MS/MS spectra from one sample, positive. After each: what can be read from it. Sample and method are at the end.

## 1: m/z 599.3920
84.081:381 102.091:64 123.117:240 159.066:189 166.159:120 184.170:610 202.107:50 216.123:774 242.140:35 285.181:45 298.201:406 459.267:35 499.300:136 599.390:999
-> Best ion formula, uncertain: C31H55N2O9+. Eluted at 122 s.
Peaks: m/z 84.081 C5H10N+ | m/z 102.091 C5H12NO+ | m/z 123.117 C9H15+ | m/z 159.066 C7H11O4+ | m/z 166.159 C11H20N+ | m/z 184.170 C11H22NO+ | m/z 202.107 C9H16NO4+ | m/z 216.123 C10H18NO4+ | m/z 242.140 C12H20NO4+ | m/z 285.181 C14H25N2O4+ | m/z 298.201 C16H28NO4+ | m/z 499.300 C25H43N2O8+ (loss of C6H12O) | m/z 599.390 precursor

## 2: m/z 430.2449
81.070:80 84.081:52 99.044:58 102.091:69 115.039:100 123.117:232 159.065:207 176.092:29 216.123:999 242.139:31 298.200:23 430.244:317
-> [M+H]+ of C21H35NO8, probably COC(=O)CCC(=O)OCCN1C(C)(C)CC(OC(=O)CCC(=O)OC)CC1(C)C. Likely class: Carboxylic acids and derivatives. Eluted at 153 s.
Peaks: m/z 81.070 C6H9+ | m/z 84.081 C5H10N+ tetrahydropyridinium (piperidine type) | m/z 99.044 C5H7O2+ | m/z 102.091 C5H12NO+ | m/z 115.039 C5H7O3+ | m/z 123.117 C9H15+ | m/z 159.065 C7H11O4+ | m/z 216.123 C10H18NO4+ | m/z 430.244 precursor
Structure candidates for C21H35NO8 [M+H]+, most likely first: 78% COC(=O)CCC(=O)OCCN1C(C)(C)CC(OC(=O)CCC(=O)OC)CC1(C)C | 22% other

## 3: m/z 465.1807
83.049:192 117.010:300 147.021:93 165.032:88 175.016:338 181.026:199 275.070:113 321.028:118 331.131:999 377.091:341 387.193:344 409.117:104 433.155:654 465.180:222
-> Formula candidates: C20H35O8P2+, score 0.53. The first would be C20H34O8P2 as [M+H]+. Under C20H35O8P2+: main product ions: 433.155 C19H31O7P2+, 409.117 C16H27O8P2+, 377.091 C15H23O7P2+, 321.028 C11H15O7P2+, 181.026 C5H10O5P+, 175.016 C6H8O4P+, 165.032 C5H10O4P+, 147.021 C5H8O3P+, 83.049 C5H7O+. Mass differences fit CH4O to 433.155, C4H8 to 409.117. Eluted at 287 s.

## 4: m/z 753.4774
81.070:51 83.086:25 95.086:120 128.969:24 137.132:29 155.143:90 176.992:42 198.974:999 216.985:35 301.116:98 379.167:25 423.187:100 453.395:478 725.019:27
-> Low-mass fragments fit 95.086 C7H11+, 81.070 C6H9+. Eluted at 313 s.

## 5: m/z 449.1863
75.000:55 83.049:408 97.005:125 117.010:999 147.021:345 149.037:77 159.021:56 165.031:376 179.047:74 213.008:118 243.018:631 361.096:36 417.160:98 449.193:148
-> Best ion formula, uncertain: C20H35O7P2+. Eluted at 318 s.
Peaks: m/z 83.049 C5H7O+ | m/z 97.005 CH6O3P+ | m/z 147.021 C5H8O3P+ | m/z 149.037 C5H10O3P+ | m/z 159.021 C6H8O3P+ | m/z 165.031 C5H10O4P+ | m/z 179.047 C6H12O4P+ | m/z 213.008 C5H11O5P2+ | m/z 243.018 C6H13O6P2+ | m/z 417.160 C19H31O6P2+ (loss of CH4O)

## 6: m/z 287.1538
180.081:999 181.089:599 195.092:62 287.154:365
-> Ion C20H19N2+, likely [M+H]+ of C20H18N2; structure open. Eluted at 323 s.
Peaks: m/z 180.081 C13H10N+ (loss of C7H9N) | m/z 181.089 C13H11N+• | m/z 195.092 C13H11N2+ (loss of C7H8) | m/z 287.154 precursor

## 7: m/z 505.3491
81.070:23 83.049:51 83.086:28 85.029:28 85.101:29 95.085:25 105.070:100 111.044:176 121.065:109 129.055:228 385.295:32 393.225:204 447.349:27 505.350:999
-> Best ion formula, uncertain: C28H50NaO6+. Eluted at 366 s.
Peaks: m/z 81.070 C6H9+ | m/z 83.049 C5H7O+ | m/z 83.086 C6H11+ | m/z 85.029 C4H5O2+ | m/z 85.101 C6H13+ | m/z 95.085 C7H11+ | m/z 105.070 C8H9+ | m/z 111.044 C6H7O2+ | m/z 121.065 C8H9O+ | m/z 129.055 C6H9O3+ | m/z 385.295 C22H41O5+ (loss of C6H9NaO) | m/z 393.225 C20H34NaO6+ (loss of C8H16) | m/z 447.349 C28H47O4+ (loss of H3NaO2) | m/z 505.350 precursor

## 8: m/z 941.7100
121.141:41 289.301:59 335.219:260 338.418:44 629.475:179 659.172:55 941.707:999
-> Ion C55H98NaO10+, likely [M+Na]+ of C55H98O10; structure open. Likely class: Glycerolipids. A better scan would help confirm this. Eluted at 405 s.
Peaks: m/z 335.219 C18H32NaO4+ | m/z 941.707 precursor

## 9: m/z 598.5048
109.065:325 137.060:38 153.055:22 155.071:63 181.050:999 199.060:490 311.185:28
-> Low-mass fragments fit 155.071 C8H11O3+, 109.065 C7H9O+. Eluted at 412 s.

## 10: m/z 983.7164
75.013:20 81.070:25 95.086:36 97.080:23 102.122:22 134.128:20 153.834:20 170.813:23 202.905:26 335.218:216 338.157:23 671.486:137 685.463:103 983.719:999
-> Best ion formula, uncertain: C57H100NaO11+. Eluted at 422 s.
Peaks: m/z 81.070 C6H9+ | m/z 95.086 C7H11+ | m/z 335.218 C18H32NaO4+ | m/z 685.463 C39H66NaO8+ | m/z 983.719 precursor

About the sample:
Mass spectrometer: Q Exactive
Run type: blank
Dataset: Bacilus subtilis fungus interaction II
